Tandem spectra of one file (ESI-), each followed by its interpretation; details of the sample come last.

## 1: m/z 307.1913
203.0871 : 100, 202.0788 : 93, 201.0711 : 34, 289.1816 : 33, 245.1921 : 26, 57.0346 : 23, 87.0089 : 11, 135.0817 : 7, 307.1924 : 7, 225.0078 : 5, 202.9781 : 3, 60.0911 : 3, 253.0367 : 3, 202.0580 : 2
Best ion formula, uncertain: C18H27O4-. Much of the strong signal is not assigned to this ion. tR 25 s. Collision energy 40.

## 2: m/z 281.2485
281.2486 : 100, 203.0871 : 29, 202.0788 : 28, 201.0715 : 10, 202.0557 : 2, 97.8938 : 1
Composition C18H33O2-; not identified further. tR 28 s. Collision energy 40.

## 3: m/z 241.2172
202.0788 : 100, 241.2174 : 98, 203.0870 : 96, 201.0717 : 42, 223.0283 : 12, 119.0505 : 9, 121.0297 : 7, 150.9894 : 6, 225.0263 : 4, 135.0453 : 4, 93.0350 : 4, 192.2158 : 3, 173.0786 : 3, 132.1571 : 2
Composition C15H29O2-; not identified further. Much of the strong signal is not assigned to this ion. tR 24 s. Collision energy 40.

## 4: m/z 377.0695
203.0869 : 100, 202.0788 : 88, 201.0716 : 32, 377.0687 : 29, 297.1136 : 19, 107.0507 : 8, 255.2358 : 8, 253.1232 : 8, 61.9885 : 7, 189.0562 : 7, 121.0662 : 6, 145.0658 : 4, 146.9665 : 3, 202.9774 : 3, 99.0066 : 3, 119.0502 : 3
Losses from the precursor: SO3 to 297.1136. Formula candidates: C18H17O7S- (80% of fragment height). If right, neutral C18H18O7S, [M-H]-. Assuming C18H17O7S-: assigned ions: 297.1136 C18H17O4-, 253.1232 C17H17O2-, 189.0562 C11H9O3-, 121.0662 C8H9O-, 107.0507 C7H7O-. tR 27 s. Collision energy 40.

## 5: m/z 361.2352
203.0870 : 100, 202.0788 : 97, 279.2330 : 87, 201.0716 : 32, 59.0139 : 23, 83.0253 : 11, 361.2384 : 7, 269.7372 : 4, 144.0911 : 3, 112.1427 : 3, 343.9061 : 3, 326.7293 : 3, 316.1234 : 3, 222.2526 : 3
Unassigned. tR 25 s. Collision energy 40.

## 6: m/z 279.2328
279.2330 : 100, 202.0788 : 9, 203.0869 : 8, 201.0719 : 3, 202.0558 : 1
Best ion formula, uncertain: C18H31O2-. tR 24 s. Collision energy 40.

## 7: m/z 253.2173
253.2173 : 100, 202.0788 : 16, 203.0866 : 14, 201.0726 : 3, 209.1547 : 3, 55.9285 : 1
Ion C16H29O2-, likely [M-H]- of C16H30O2; structure open. tR 24 s. Collision energy 40.

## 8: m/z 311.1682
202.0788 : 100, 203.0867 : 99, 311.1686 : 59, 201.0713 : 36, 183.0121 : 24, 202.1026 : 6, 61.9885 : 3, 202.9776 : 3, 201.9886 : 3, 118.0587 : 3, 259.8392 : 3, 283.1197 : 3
Best ion formula, uncertain: C17H27O3S-. Much of the strong signal is not assigned to this ion. The spectrum may be mixed. tR 26 s. Collision energy 40.

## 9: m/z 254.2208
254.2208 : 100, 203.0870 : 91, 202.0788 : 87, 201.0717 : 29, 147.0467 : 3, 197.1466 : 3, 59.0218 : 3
Best ion formula, uncertain: C16H29O2-. The selected precursor is its M+1 isotope peak. tR 25 s. Collision energy 40.

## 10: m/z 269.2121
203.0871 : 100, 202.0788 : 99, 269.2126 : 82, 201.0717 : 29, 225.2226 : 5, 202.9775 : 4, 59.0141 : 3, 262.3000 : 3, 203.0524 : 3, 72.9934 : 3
Best ion formula, uncertain: C16H29O3-. The call may need more than this one scan. Much of the strong signal is not assigned to this ion. The spectrum may be mixed. tR 26 s. Collision energy 40.

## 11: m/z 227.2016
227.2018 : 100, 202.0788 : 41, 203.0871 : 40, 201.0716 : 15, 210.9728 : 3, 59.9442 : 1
Composition C14H27O2-; not identified further. tR 25 s. Collision energy 40.

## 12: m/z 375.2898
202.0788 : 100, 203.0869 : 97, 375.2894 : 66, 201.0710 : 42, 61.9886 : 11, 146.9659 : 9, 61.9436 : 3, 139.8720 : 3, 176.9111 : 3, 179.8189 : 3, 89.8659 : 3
Formula candidates: C24H39O3- (63% of fragment height). tR 30 s. Collision energy 40.

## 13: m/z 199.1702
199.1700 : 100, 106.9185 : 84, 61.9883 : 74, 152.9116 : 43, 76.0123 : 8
Best ion formula, uncertain: C12H23O2-. Much of the strong signal is not assigned to this ion. The spectrum may be mixed. tR 27 s. Collision energy 40.

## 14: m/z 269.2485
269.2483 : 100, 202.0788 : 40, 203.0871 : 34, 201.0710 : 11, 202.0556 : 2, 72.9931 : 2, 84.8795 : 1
Best ion formula, uncertain: C17H33O2-. tR 23 s. Collision energy 40.

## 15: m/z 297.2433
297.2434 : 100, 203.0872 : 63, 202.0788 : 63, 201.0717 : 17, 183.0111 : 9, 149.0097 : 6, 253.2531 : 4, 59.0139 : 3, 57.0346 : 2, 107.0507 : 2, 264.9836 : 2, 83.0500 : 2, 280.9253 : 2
Ion C18H33O3-, likely [M-H]- of C18H34O3; structure open. Much of the strong signal is not assigned to this ion. tR 25 s. Collision energy 40.

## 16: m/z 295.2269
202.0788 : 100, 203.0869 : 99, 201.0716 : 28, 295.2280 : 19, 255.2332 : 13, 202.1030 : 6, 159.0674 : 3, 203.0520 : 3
Best ion formula, uncertain: C18H31O3-. Another ion of the same compound would help confirm this. Much of the strong signal is not assigned to this ion. tR 26 s. Collision energy 40.

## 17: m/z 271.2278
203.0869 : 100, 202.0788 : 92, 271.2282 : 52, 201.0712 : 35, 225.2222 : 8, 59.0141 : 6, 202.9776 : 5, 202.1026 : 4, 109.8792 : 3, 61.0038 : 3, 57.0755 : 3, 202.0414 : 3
Best ion formula, uncertain: C16H31O3-. Much of the strong signal is not assigned to this ion. tR 29 s. Collision energy 40.

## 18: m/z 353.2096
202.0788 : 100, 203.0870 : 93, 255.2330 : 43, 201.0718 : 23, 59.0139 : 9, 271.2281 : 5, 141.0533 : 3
Losses from the precursor: H3PO4 to 255.2330. tR 26 s. Collision energy 40.

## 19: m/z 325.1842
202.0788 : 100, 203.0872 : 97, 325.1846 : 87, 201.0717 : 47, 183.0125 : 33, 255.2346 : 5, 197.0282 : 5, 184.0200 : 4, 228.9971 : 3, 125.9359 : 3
Best ion formula, uncertain: C18H29O3S-. The call may need more than this one scan. Much of the strong signal is not assigned to this ion. tR 24 s. Collision energy 40.

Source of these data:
Acquired on: Thermo Orbitrap Exploris 120
Study design: Intestinal epithelial cell-specific TIGAR knockout mice were compared with floxed control mice to test whether accumulation of 6-phosphogluconate and lactate seen in TIGAR-knockout cells is conserved in vivo. Colon tissue from three mice per genotype was analysed by untargeted metabolomics.
Run type: pooled QC
Method: QC scan range m/z 150-400
Run details: material: Colon; chromatography: HILIC; Atlantis Premier BEH Z-HILIC Column (2.1 × 100 mm, 1.7 μm)
Title: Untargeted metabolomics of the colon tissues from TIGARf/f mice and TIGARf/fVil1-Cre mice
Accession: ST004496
